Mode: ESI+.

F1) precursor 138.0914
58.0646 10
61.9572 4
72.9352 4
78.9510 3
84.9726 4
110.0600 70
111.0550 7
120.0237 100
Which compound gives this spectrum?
Best ion formula, uncertain: C8H12NO+. Much of the strong signal is not assigned to this ion. Eluted at 20.0 min.

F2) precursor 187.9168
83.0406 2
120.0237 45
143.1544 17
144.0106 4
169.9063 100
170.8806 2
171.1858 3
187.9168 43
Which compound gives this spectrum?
Precursor loses H2O to 169.9063. Eluted at 20.0 min.

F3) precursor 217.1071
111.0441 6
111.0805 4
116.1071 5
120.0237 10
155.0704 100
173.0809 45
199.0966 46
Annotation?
Best ion formula, uncertain: C10H17O5+. This spectrum alone may not be enough to confirm it. Confidence 0.80. Eluted at 20.1 min.
Chance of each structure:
- bis(2-hydroxyethyl) hexanedioate, O=C(CCCCC(=O)OCCO)OCCO as [M+H-H2O]+, p=10%
- Lactone G (AA-DEG), O=C1CCCCC(=O)OCCOCCO1 as [M+H]+, p=10%
- 6-[2-(2-hydroxyethoxy)ethoxy]-6-oxohexanoic acid, O=C(O)CCCCC(=O)OCCOCCO as [M+H-H2O]+, p=7%
- other, p=73%
Annotated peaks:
- 111.0441 C6H7O2+
- 111.0805 C7H11O+
- 155.0704 C8H11O3+ (C2H6O2 lost)
- 173.0809 C8H13O4+ (C2H4O lost)
- 199.0966 C10H15O4+ (H2O lost)

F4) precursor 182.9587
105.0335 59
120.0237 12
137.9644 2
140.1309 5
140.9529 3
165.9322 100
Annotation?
Reads as inorganic or metal-containing ion. Confidence 0.80. Eluted at 20.1 min.

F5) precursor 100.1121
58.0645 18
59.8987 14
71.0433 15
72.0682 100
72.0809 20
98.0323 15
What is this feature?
Ion C6H14N+, likely [M+H]+ of C6H13N; structure open. Much of the strong signal is not assigned to this ion. Eluted at 20.1 min.

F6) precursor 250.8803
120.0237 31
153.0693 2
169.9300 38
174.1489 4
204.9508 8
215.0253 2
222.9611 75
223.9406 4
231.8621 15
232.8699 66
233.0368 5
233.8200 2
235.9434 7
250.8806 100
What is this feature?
Reads as inorganic or metal-containing ion. Confidence 0.80. Eluted at 20.2 min.

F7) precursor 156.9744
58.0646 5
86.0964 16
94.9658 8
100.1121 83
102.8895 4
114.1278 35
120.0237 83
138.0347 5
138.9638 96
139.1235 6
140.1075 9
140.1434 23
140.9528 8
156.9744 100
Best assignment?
Precursor loses H2O to 138.9638. Eluted at 20.2 min.

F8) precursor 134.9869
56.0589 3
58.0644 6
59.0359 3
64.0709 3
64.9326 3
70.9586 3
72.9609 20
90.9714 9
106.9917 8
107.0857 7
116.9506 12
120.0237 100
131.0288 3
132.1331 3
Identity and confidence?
No confident match or formula. Eluted at 20.3 min.

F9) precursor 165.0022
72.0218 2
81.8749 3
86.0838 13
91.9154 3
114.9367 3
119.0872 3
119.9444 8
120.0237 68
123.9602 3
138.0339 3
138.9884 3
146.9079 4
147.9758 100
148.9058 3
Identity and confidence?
Best ion formula, uncertain: C4H10BrN2+. Confidence 0.60. Eluted at 20.3 min.
Annotated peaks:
- 119.9444 C2H3BrN+ (C2H7N lost)
- 147.9758 C4H7BrN+ (NH3 lost)

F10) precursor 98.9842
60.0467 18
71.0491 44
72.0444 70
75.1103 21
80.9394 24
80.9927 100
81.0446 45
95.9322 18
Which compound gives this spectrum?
Not annotated. Eluted at 20.3 min.

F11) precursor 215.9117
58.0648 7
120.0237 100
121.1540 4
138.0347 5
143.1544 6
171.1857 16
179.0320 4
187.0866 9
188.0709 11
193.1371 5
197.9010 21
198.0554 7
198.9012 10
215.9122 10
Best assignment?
Precursor loses H2O to 197.9010. Eluted at 20.4 min.

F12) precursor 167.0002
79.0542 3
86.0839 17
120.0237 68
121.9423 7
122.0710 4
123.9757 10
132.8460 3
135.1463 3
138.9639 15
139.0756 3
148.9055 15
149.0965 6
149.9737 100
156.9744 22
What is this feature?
Precursor loses NH3 to 149.9737. Eluted at 20.4 min.

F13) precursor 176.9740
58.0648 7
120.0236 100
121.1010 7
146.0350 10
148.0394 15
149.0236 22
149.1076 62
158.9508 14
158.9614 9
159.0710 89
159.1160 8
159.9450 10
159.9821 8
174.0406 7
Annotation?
Unassigned. Eluted at 20.5 min.

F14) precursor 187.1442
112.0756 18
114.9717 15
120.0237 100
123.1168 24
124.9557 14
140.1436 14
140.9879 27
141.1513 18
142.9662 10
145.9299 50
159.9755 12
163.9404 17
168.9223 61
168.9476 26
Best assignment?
Best ion formula, uncertain: C9H19N2O2+. Much of the strong signal is not assigned to this ion. Eluted at 20.6 min.

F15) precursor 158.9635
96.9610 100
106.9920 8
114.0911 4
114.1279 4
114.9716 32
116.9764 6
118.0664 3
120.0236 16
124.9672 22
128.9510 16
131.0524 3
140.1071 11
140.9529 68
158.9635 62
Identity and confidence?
Reads as inorganic or metal-containing ion. Confidence 0.80. Eluted at 20.9 min.

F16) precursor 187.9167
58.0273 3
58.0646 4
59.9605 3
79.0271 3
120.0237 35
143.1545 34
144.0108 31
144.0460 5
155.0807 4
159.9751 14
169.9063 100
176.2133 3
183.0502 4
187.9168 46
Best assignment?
Precursor loses H2O to 169.9063. Eluted at 21.1 min.

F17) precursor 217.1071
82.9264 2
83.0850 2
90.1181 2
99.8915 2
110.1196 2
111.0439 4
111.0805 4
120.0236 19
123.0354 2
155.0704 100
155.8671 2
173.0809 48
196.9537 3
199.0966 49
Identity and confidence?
Best ion formula, uncertain: C10H17O5+. This spectrum alone may not be enough to confirm it. Confidence 0.79. Eluted at 21.1 min.
Chance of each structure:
- bis(2-hydroxyethyl) hexanedioate, O=C(CCCCC(=O)OCCO)OCCO as [M+H-H2O]+, p=10%
- Lactone G (AA-DEG), O=C1CCCCC(=O)OCCOCCO1 as [M+H]+, p=10%
- 6-[2-(2-hydroxyethoxy)ethoxy]-6-oxohexanoic acid, O=C(O)CCCCC(=O)OCCOCCO as [M+H-H2O]+, p=7%
- other, p=73%
Annotated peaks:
- 111.0439 C6H7O2+
- 111.0805 C7H11O+
- 155.0704 C8H11O3+ (C2H6O2 lost)
- 173.0809 C8H13O4+ (C2H4O lost)
- 199.0966 C10H15O4+ (H2O lost)

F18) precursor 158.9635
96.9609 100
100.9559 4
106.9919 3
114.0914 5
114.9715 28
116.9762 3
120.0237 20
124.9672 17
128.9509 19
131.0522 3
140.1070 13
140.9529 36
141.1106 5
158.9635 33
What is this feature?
Reads as inorganic or metal-containing ion. Confidence 0.80. Eluted at 21.9 min.

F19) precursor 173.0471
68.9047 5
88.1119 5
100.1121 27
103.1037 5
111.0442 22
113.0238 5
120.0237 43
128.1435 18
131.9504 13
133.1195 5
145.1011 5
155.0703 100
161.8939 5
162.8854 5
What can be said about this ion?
No annotation. Eluted at 22.0 min.

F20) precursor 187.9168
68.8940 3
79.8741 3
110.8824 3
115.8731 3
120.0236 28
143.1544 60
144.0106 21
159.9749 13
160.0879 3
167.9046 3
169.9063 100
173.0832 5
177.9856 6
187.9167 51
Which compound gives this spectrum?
Precursor loses H2O to 169.9063. Eluted at 22.1 min.

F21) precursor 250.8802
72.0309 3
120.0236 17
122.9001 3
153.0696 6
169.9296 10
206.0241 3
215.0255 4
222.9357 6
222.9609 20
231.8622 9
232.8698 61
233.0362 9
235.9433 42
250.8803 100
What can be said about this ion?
Reads as inorganic or metal-containing ion. Confidence 0.80. Eluted at 22.4 min.

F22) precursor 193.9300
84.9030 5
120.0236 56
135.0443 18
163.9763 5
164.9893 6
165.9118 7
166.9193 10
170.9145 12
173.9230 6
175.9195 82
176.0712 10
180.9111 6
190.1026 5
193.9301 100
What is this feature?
Precursor loses H2O to 175.9195, HCN to 166.9193. Eluted at 22.4 min.

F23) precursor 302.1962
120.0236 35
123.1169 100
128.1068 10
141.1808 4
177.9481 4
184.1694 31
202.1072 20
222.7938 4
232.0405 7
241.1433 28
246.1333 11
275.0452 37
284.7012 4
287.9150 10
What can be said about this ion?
Precursor loses C4H8 to 246.1333. Eluted at 22.9 min.

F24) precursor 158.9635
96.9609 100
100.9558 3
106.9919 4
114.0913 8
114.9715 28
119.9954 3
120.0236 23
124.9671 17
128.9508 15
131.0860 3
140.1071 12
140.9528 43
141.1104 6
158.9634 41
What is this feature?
Reads as inorganic or metal-containing ion. Confidence 0.80. Eluted at 23.2 min.

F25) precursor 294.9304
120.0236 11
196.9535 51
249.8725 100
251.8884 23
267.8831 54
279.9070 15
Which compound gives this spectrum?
Reads as inorganic or metal-containing ion. Confidence 0.80. Eluted at 24.9 min.

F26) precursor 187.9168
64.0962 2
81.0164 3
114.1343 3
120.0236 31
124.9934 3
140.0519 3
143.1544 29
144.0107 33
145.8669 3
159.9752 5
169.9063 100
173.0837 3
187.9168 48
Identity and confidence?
Precursor loses H2O to 169.9063. Eluted at 25.2 min.

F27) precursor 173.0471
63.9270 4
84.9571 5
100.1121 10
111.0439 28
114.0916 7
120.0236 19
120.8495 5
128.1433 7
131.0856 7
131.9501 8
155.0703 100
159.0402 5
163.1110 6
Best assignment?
No annotation. Eluted at 25.3 min.

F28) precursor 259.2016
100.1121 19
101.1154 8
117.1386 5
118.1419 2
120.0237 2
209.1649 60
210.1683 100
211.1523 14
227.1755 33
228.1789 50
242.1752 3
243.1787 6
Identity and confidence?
Ion C13H27N2O3+, likely [M+H]+ of C13H26N2O3; structure open. Much of the strong signal is not assigned to this ion. Eluted at 25.8 min.

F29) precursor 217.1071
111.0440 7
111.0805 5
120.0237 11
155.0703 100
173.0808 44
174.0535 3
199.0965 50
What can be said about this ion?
Best ion formula, uncertain: C10H17O5+. This spectrum alone may not be enough to confirm it. Confidence 0.80. Eluted at 26.0 min.
Chance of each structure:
- bis(2-hydroxyethyl) hexanedioate, O=C(CCCCC(=O)OCCO)OCCO as [M+H-H2O]+, p=10%
- Lactone G (AA-DEG), O=C1CCCCC(=O)OCCOCCO1 as [M+H]+, p=10%
- 6-[2-(2-hydroxyethoxy)ethoxy]-6-oxohexanoic acid, O=C(O)CCCCC(=O)OCCOCCO as [M+H-H2O]+, p=7%
- other, p=73%
Annotated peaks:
- 111.0440 C6H7O2+
- 111.0805 C7H11O+
- 155.0703 C8H11O3+ (C2H6O2 lost)
- 173.0808 C8H13O4+ (C2H4O lost)
- 199.0965 C10H15O4+ (H2O lost)

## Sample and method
Source given for the study: environmental samples
Instrument: LTQ Orbitrap Velos Pro
Preparation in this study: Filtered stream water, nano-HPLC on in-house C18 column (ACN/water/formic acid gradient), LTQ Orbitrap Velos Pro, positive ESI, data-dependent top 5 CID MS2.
Microcosm type: biotic
Material: stream water
Time: day 21
Treatment: DBNPA biocide
Setting: East Elk stream
Health: hydraulic fracturing unimpacted
Study: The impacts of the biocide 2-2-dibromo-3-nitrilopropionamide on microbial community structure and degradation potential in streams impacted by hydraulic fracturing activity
